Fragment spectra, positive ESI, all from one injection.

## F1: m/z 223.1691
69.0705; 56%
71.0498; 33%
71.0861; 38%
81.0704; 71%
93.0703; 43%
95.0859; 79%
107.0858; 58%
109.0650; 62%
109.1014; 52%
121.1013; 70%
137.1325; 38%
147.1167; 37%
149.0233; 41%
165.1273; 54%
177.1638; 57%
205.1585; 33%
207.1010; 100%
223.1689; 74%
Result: C14H23O2+; most likely C14H22O2 as [M+H]+. No structure assigned. Estimated probability 0.93. It comes off at 392 s.
Peaks: m/z 69.0705 C5H9+ loss of C9H14O2; m/z 71.0498 C4H7O+ loss of C10H16O; m/z 71.0861 C5H11+ loss of C9H12O2; m/z 81.0704 C6H9+ loss of C8H14O2; m/z 93.0703 C7H9+ loss of C7H14O2; m/z 95.0859 C7H11+ loss of C7H12O2; m/z 107.0858 C8H11+ loss of C6H12O2; m/z 109.0650 C7H9O+ loss of C7H14O; m/z 109.1014 C8H13+ loss of C6H10O2; m/z 137.1325 C10H17+ loss of C4H6O2; m/z 165.1273 C11H17O+ loss of C3H6O; m/z 177.1638 C13H21+ loss of CH2O2; m/z 205.1585 C14H21O+ loss of H2O; m/z 223.1689 C14H23O2+ precursor

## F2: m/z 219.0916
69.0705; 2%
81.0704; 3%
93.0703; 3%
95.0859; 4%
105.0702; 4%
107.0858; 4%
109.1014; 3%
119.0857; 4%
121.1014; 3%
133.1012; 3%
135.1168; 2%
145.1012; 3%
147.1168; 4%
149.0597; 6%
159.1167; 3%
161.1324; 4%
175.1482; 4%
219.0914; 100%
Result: Fragments with one fitting formula: 109.1014 C8H13+, 107.0858 C8H11+, 95.0859 C7H11+, 93.0703 C7H9+, 81.0704 C6H9+. It comes off at 392 s.

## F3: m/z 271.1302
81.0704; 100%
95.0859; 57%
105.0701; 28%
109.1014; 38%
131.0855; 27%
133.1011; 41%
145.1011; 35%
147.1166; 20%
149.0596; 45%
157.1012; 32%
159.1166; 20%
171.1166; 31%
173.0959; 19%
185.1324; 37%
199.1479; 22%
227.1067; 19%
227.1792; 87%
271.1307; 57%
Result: Ion formula probably C15H20NaO3+. Estimated probability 0.60. It comes off at 393 s.
Peaks: m/z 81.0704 C6H9+ loss of C9H11NaO3; m/z 95.0859 C7H11+ loss of C8H9NaO3; m/z 105.0701 C8H9+ loss of C7H11NaO3; m/z 109.1014 C8H13+ loss of C7H7NaO3; m/z 149.0596 C9H9O2+ loss of C6H11NaO; m/z 157.1012 C12H13+ loss of C3H7NaO3; m/z 171.1166 C13H15+ loss of C2H5NaO3; m/z 173.0959 C12H13O+ loss of C3H7NaO2; m/z 185.1324 C14H17+ loss of CH3NaO3; m/z 271.1307 C15H20NaO3+ precursor

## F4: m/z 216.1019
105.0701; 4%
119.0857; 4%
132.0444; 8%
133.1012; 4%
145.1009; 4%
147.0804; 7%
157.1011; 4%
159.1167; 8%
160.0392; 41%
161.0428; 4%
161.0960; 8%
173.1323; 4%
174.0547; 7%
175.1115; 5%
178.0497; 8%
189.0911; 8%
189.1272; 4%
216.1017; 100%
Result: Ion formula probably C13H14NO2+. Estimated probability 0.84. It comes off at 398 s.
Peaks: m/z 105.0701 C8H9+ loss of C5H5NO2; m/z 119.0857 C9H11+ loss of C4H3NO2; m/z 132.0444 C8H6NO+ loss of C5H8O; m/z 147.0804 C10H11O+ loss of C3H3NO; m/z 157.1011 C12H13+ loss of CHNO2; m/z 160.0392 C9H6NO2+ loss of C4H8; m/z 161.0960 C11H13O+ loss of C2HNO; m/z 174.0547 C10H8NO2+ loss of C3H6; m/z 189.0911 C12H13O2+ loss of HCN; m/z 216.1017 C13H14NO2+ precursor

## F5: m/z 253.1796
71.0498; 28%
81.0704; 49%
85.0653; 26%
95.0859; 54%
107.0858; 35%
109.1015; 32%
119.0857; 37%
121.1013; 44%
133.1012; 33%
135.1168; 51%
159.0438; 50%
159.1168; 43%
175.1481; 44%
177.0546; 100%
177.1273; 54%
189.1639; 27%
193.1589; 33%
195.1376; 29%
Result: C15H25O3+; most likely C15H24O3 as [M+H]+. No structure assigned. Estimated probability 0.86. It comes off at 398 s.
Peaks: m/z 71.0498 C4H7O+ loss of C11H18O2; m/z 81.0704 C6H9+ loss of C9H16O3; m/z 85.0653 C5H9O+ loss of C10H16O2; m/z 95.0859 C7H11+ loss of C8H14O3; m/z 107.0858 C8H11+ loss of C7H14O3; m/z 109.1015 C8H13+ loss of C7H12O3; m/z 119.0857 C9H11+ loss of C6H14O3; m/z 135.1168 C10H15+ loss of C5H10O3; m/z 175.1481 C13H19+ loss of C2H6O3; m/z 177.1273 C12H17O+ loss of C3H8O2; m/z 189.1639 C14H21+ loss of CH2O2 + H2O; m/z 193.1589 C13H21O+ loss of C2H4O2; m/z 195.1376 C12H19O2+ loss of C3H6O
Chance of each structure for C15H24O3 [M+H]+: CC1CCC2C(C)(C)OC3OC4(C)CCC1C32O4: 6%; 3,4-Seco-3-oxobisabol-10-ene-4,1-olide, CC(=O)CC1OC(=O)CC1C(C)CCC=C(C)C: 4%; 7-methylidene-10-oxo-4-propan-2-ylundec-5-enoic acid, C=C(C=CC(CCC(=O)O)C(C)C)CCC(C)=O: 4%; something else: 86%

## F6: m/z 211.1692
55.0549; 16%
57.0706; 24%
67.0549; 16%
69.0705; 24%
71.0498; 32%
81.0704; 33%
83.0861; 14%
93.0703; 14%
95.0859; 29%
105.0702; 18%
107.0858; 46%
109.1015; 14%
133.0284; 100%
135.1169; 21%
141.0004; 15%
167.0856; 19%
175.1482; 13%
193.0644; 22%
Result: C13H23O2+; most likely C13H22O2 as [M+H]+. No structure assigned. Estimated probability 0.92. It comes off at 399 s.
Peaks: m/z 55.0549 C4H7+ loss of C9H16O2; m/z 57.0706 C4H9+ loss of C9H14O2; m/z 67.0549 C5H7+ loss of C8H16O2; m/z 69.0705 C5H9+ loss of C8H14O2; m/z 71.0498 C4H7O+ loss of C9H16O; m/z 81.0704 C6H9+ loss of C7H14O2; m/z 83.0861 C6H11+ loss of C7H12O2; m/z 93.0703 C7H9+ loss of C6H14O2; m/z 95.0859 C7H11+ loss of C6H12O2; m/z 105.0702 C8H9+ loss of C5H14O2; m/z 107.0858 C8H11+ loss of C5H12O2; m/z 109.1015 C8H13+ loss of C5H10O2; m/z 135.1169 C10H15+ loss of C3H8O2; m/z 175.1482 C13H19+ loss of 2 H2O

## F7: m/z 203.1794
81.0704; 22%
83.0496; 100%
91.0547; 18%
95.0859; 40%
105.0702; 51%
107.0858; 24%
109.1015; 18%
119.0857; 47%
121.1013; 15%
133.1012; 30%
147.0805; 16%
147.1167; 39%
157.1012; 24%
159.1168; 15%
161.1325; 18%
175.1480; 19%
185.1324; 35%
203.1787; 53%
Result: Ion formula C15H23+; adduct and structure open. Estimated probability 1.00. It comes off at 400 s.
Peaks: m/z 81.0704 C6H9+ loss of C9H14; m/z 91.0547 C7H7+ loss of C8H16; m/z 95.0859 C7H11+ loss of C8H12; m/z 105.0702 C8H9+ loss of C7H14; m/z 107.0858 C8H11+ loss of C7H12; m/z 109.1015 C8H13+ loss of C7H10; m/z 119.0857 C9H11+ loss of C6H12; m/z 161.1325 C12H17+ loss of C3H6; m/z 175.1480 C13H19+ loss of C2H4; m/z 203.1787 C15H23+ precursor

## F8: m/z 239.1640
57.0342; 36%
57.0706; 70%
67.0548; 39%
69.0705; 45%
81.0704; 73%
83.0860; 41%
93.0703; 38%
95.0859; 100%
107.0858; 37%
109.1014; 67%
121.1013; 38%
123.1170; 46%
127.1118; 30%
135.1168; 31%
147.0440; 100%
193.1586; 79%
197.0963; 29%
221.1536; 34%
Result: Ion formula C14H23O3+; adduct and structure open. Estimated probability 0.97. It comes off at 401 s.
Peaks: m/z 57.0342 C3H5O+ loss of C11H18O2; m/z 57.0706 C4H9+ loss of C10H14O3; m/z 67.0548 C5H7+ loss of C9H16O3; m/z 69.0705 C5H9+ loss of C9H14O3; m/z 81.0704 C6H9+ loss of C8H14O3; m/z 83.0860 C6H11+ loss of C8H12O3; m/z 93.0703 C7H9+ loss of C7H14O3; m/z 95.0859 C7H11+ loss of C7H12O3; m/z 107.0858 C8H11+ loss of C6H12O3; m/z 109.1014 C8H13+ loss of C6H10O3; m/z 123.1170 C9H15+ loss of C5H8O3; m/z 127.1118 C8H15O+ loss of C6H8O2; m/z 135.1168 C10H15+ loss of C4H8O3; m/z 193.1586 C13H21O+ loss of CH2O2; m/z 221.1536 C14H21O2+ loss of H2O

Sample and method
Source given for the study: environmental samples
Acquired on: Q Exactive HF
Preparation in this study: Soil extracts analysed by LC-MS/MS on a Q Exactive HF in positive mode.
Material: forest soil
Setting: forest
Method: positive mode LC-MS/MS, Q Exactive HF
Data set: Tuebingen Forest Soil Meta-Metabolome
MassIVE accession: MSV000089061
